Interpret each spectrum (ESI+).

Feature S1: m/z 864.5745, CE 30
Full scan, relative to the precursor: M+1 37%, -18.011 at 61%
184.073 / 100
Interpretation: Tentatively CCCCCC=CCC(O)C=CC=CCC=CCCCC(=O)OC(COC(=O)CCCCCCCCCCc1oc(CCC)c(C)c1C)COP(=O)([O-])OCC[N+](C)(C)C or a related isomer (C48H82NO10P, [M+H]+). Likely class: Glycerophospholipids. Estimated probability 0.51. RT = 329 s.
Assigned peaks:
- 184.073 C5H15NO4P+

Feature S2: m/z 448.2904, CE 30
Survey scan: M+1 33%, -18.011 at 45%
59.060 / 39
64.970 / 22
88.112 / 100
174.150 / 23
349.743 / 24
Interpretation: Small ions: 88.112 C5H14N+, 59.060 C2H7N2+. Formula: undetermined. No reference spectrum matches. RT = 330 s

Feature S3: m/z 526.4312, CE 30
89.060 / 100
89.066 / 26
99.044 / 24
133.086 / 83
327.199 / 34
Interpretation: Likely formula C27H56O8 ([M+NH4]+, ion C27H60NO8+). Likely class: Organooxygen compounds. Estimated probability 0.71. The spectrum may be mixed. RT = 329 s.
Ranked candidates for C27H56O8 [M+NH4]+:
- CCCCCCCCCCCCCOCCOCCOCCOCCOCCOCCOCCO: 0.12
- none of these: 0.88
Assigned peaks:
- 99.044 C5H7O2+

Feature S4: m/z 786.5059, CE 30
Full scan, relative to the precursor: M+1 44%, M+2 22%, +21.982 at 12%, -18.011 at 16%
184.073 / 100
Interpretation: Ion formula probably C45H73NO8P+. Likely class: Glycerophospholipids. Estimated probability 0.72. RT = 329 s.
Assigned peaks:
- 184.073 C5H15NO4P+

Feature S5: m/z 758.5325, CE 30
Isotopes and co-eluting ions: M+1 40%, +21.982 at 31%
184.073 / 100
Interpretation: Ion formula probably C41H77NO9P+. RT = 329 s.
Assigned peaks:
- 184.073 C5H15NO4P+

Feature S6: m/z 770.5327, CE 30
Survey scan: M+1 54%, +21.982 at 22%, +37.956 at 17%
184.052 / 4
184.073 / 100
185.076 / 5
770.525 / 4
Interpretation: A weak lead: PC 34:4;O, C42H76NO9P, [M+H]+. Estimated probability 0.64. RT = 329 s.
Assigned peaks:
- 184.073 C5H15NO4P+
- 770.525 precursor

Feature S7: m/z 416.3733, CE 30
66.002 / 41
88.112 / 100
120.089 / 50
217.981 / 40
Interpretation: Ion formula C24H50NO4+; adduct and structure open. Much of the strong signal is not assigned to this ion. The spectrum may be mixed. RT = 329 s

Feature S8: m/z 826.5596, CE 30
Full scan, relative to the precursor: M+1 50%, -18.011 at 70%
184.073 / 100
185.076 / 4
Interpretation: Ion formula probably C45H81NO10P+. Likely class: Glycerophospholipids. Estimated probability 0.73. RT = 330 s.
Ranked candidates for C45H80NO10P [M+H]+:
- CCCCCCCCCCCCCCCCC(=O)OCC(COP(=O)([O-])OCC[N+](C)(C)C)OC(=O)CCCC=CCC1C=CC(=O)C1C=CC(O)CCCCC: 0.13
- CCCCCCCCCCCCCCCCC(=O)OC(COC(=O)CCCC=CCC1C=CC(=O)C1C=CC(O)CCCCC)COP(=O)([O-])OCC[N+](C)(C)C: 0.07
- none of these: 0.80
Assigned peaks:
- 184.073 C5H15NO4P+

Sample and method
Organism or sample type: Caenorhabditis elegans
Acquired on: Thermo Orbitrap ID-X Tribrid
Study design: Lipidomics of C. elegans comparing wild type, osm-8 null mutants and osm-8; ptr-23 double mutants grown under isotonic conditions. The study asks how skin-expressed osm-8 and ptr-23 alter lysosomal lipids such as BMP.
Time: day 1 adult
Method: positive mode lipidomics, C18
Medium: NGM plates with OP50, 51 mM NaCl
Material: whole worms (day 1 adults)
Genotype: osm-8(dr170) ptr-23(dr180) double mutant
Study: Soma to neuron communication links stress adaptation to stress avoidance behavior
